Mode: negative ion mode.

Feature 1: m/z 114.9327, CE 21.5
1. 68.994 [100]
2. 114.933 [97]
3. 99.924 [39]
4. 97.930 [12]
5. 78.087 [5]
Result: Likely inorganic or metal-containing ion. This scan alone may not settle the call. Estimated probability 0.78. The spectrum may be mixed. RT 2196 s.

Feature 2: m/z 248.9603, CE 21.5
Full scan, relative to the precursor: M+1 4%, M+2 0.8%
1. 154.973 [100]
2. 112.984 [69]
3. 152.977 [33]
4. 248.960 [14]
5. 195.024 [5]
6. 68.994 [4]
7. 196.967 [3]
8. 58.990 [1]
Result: Likely inorganic or metal-containing ion. Estimated probability 0.80. RT 2197 s.

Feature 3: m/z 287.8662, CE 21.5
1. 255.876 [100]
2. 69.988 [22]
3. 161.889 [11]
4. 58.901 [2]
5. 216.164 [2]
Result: Likely inorganic or metal-containing ion. Estimated probability 0.80. RT 2197 s.

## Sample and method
Organism or sample type: Solanum lycopersicum
Acquired on: Thermo Q Exactive Plus Orbitrap
Extract: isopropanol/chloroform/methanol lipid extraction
Method: C30 reversed phase, negative mode
Material: roots
Treatment: control (no waterlogging)
Strain: Moneymaker
Title: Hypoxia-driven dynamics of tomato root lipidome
